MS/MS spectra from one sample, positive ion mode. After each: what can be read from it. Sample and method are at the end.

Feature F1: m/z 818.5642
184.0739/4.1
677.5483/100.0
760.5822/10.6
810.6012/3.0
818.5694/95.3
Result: Composition C47H81NO8P+; not identified further. Observed at 7.0 min.

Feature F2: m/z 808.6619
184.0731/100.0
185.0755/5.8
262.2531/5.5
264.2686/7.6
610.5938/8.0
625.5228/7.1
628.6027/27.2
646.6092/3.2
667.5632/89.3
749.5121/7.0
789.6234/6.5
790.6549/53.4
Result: Mass differences fit H2O to 790.6549, C6H12O6 to 628.6027. Observed at 7.5 min.

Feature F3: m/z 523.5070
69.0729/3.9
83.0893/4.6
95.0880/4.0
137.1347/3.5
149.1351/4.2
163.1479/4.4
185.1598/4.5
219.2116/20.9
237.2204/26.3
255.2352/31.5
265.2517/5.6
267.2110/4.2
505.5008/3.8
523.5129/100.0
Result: Mass differences fit H2O to 505.5008. Low-mass fragments fit 163.1479 C12H19+. Observed at 7.5 min.

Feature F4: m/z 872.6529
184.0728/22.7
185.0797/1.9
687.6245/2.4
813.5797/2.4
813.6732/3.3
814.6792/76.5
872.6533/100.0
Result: Tentative composition C50H92NNaO7P+. Observed at 7.9 min.

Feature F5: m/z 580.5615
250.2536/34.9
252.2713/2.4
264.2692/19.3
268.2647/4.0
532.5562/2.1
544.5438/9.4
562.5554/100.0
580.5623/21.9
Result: A weak lead: Cer 37:1;O2, C37H73NO3, [M+H]+. (p = 0.68). Observed at 7.7 min.
Assigned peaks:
  250.2536 C17H32N+
  264.2692 C18H34N+
  544.5438 C37H70NO+
  562.5554 C37H72NO2+
  580.5623 C37H74NO3+ precursor

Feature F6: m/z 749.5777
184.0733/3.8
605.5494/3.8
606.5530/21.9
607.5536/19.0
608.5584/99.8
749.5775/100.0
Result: Mass differences fit C2H8NO4P to 608.5584. Ranked ion formulas (unconfirmed): C40H82N2O8P+ (96% of fragment height). Observed at 7.5 min.

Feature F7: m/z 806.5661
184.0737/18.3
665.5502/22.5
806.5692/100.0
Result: Composition C46H81NO8P+; not identified further. Observed at 7.2 min.

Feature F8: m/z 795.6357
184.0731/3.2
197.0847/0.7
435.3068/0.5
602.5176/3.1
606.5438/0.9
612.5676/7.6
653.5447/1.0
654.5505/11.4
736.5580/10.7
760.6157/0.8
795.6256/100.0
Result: Likely formula C44H89N2O6P ([M+Na]+, ion C44H89N2NaO6P+). Likely class: Sphingolipids. A better scan would help confirm this. (p = 0.87). Observed at 7.8 min.

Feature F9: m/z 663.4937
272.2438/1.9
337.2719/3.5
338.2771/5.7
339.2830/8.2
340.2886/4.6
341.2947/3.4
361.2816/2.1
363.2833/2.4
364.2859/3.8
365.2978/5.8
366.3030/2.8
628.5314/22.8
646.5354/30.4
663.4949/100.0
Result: Composition C41H68NaO5+; not identified further. This ion alone may not settle the call. Observed at 7.4 min.

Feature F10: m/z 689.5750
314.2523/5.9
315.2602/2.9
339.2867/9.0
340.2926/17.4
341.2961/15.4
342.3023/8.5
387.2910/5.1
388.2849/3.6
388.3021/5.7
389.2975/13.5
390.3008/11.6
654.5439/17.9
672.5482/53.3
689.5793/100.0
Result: Mass differences fit NH3 to 672.5482, H2O + NH3 to 654.5439. Observed at 7.6 min.

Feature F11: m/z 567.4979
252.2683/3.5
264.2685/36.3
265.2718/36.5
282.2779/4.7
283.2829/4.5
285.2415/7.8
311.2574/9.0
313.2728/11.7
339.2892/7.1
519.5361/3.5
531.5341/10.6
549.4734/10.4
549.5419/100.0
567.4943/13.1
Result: Composition C35H67O5+; not identified further. Some main peaks are unassigned, so the spectrum may be mixed. Observed at 7.4 min.

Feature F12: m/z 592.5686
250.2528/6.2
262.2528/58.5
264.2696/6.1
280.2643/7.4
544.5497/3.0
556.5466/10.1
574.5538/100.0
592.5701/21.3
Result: A weak lead: Cer 38:2;O2, C38H73NO3, [M+H]+. (p = 0.59). Observed at 7.5 min.
Assigned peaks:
  250.2528 C17H32N+
  262.2528 C18H32N+
  264.2696 C18H34N+
  280.2643 C18H34NO+
  556.5466 C38H70NO+
  574.5538 C38H72NO2+
  592.5701 C38H74NO3+ precursor

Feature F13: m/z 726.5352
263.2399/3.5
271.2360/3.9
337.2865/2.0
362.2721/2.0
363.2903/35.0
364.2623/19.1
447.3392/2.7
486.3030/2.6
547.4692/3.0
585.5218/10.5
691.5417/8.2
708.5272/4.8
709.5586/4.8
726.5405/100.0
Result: Mass differences fit H2O to 708.5272, C2H8NO4P to 585.5218. Observed at 7.2 min.

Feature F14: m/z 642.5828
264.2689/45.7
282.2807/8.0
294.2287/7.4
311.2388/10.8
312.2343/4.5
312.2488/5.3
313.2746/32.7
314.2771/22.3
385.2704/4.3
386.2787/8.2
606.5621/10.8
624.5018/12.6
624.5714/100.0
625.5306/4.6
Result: Tentative composition C42H76NO3+. (p = 0.70). Observed at 7.4 min.
Assigned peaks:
  264.2689 C18H34N+
  282.2807 C18H36NO+
  311.2388 C22H31O+
  312.2343 C21H30NO+
  313.2746 C19H37O3+
  606.5621 C42H72NO+
  624.5714 C42H74NO2+

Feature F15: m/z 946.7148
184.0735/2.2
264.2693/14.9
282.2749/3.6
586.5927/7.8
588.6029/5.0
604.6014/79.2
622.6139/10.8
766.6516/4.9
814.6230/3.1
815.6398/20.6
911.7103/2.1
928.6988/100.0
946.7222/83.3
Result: Composition C52H100NO13+; not identified further. Likely class: Sphingolipids. (p = 1.00). Observed at 7.7 min.
Assigned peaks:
  264.2693 C18H34N+
  586.5927 C40H76NO+
  604.6014 C40H78NO2+
  622.6139 C40H80NO3+
  815.6398 C50H87O8+
  946.7222 C52H100NO13+ precursor

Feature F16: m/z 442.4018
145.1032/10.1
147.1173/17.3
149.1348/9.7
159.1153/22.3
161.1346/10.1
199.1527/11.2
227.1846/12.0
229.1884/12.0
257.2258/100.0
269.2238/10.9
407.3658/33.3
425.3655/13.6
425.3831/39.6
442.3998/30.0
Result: Mass differences fit H2O + NH3 to 407.3658. Low-mass fragments fit 147.1173 C11H15+. Observed at 7.0 min.

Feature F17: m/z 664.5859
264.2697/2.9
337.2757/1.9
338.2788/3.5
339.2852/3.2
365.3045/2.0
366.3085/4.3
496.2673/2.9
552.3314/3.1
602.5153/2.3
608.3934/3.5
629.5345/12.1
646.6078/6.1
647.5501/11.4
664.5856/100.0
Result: Composition C41H78NO5+; not identified further. Observed at 7.7 min.

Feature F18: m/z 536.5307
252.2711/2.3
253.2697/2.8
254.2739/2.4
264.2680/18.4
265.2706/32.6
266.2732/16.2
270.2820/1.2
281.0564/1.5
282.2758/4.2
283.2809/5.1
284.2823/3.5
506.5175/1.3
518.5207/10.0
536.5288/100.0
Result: Tentative composition C35H68NO2+. The selected precursor is its M+2 isotope peak. Observed at 7.1 min.

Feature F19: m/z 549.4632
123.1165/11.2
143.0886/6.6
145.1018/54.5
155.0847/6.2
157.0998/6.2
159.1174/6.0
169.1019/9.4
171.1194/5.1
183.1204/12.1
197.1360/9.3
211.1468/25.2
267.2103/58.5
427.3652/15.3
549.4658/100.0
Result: Low-mass fragments fit 169.1019 C13H13+, 159.1174 C12H15+, 145.1018 C11H13+, 123.1165 C9H15+. Observed at 7.3 min.

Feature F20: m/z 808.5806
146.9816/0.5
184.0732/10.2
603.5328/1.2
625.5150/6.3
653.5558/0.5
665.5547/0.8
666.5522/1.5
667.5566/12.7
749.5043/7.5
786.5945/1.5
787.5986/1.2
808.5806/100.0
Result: Tentative composition C46H83NO8P+. Likely class: Glycerophospholipids. (p = 0.81). Observed at 7.2 min.
Assigned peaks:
  184.0732 C5H15NO4P+
  603.5328 C39H71O4+
  665.5547 C44H73O4+
  808.5806 C46H83NO8P+ precursor

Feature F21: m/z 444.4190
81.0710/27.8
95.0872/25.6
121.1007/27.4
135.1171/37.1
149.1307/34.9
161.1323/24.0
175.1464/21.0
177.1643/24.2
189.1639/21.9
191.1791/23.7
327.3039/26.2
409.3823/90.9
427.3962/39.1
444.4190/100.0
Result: Likely formula C30H50O ([M+NH4]+, ion C30H54NO+). Likely class: Prenol lipids. (p = 0.85). Observed at 6.7 min.
Assigned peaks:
  81.0710 C6H9+
  121.1007 C9H13+
  135.1171 C10H15+
  161.1323 C12H17+
  177.1643 C13H21+
  189.1639 C14H21+
  191.1791 C14H23+
  327.3039 C24H39+
  409.3823 C30H49+
  427.3962 C30H51O+
  444.4190 C30H54NO+ precursor

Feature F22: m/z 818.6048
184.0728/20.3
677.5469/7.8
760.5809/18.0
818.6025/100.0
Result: A weak lead: PC O-40:7, C48H84NO7P, [M+H]+. (p = 0.69). Observed at 6.7 min.
Assigned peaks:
  184.0728 C5H15NO4P+
  760.5809 C46H81O6P+•
  818.6025 C48H85NO7P+ precursor

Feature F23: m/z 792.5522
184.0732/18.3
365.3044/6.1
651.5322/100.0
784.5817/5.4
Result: Composition C45H79NO8P+; not identified further. Observed at 6.6 min.

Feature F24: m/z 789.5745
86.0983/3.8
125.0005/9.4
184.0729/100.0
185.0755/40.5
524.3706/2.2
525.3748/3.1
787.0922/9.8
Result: Tentative composition C42H82N2O9P+. (p = 0.82). Observed at 7.5 min.
Assigned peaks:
  125.0005 C2H6O4P+
  184.0729 C5H15NO4P+

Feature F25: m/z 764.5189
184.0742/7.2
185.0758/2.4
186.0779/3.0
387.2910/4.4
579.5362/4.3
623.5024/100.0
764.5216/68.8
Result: Composition C43H75NO8P+; not identified further. Observed at 7.2 min.

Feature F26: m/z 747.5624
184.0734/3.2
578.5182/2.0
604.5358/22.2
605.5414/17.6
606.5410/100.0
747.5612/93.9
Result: Ranked ion formulas (unconfirmed): C40H80N2O8P+ (100% of fragment height). Observed at 7.0 min.

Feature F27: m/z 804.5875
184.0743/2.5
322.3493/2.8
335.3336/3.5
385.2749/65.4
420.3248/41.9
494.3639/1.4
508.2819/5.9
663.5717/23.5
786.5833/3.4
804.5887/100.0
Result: Likely the lipid PE O-42:7 (C47H82NO7P, [M+H]+). (p = 0.74). Observed at 7.7 min.
Assigned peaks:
  322.3493 C22H44N+
  335.3336 C23H43O+
  508.2819 C27H43NO6P+
  663.5717 C45H75O3+
  786.5833 C47H81NO6P+
  804.5887 C47H83NO7P+ precursor

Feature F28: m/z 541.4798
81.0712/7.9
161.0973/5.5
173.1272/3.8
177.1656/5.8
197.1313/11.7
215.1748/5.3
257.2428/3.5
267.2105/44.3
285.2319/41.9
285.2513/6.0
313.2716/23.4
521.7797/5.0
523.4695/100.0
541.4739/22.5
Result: Tentative composition C33H65O5+. This ion alone may not settle the call. Observed at 7.3 min.

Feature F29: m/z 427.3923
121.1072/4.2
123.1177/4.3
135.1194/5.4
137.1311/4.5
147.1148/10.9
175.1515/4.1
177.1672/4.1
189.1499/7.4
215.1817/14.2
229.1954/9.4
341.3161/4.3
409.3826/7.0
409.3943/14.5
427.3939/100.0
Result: Likely formula C30H50O ([M+H]+, ion C30H51O+). Observed at 6.6 min.

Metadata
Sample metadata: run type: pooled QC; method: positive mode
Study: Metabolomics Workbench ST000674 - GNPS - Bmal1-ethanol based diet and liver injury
Tags: Metabolomics Workbench, ST000674, MS analysis
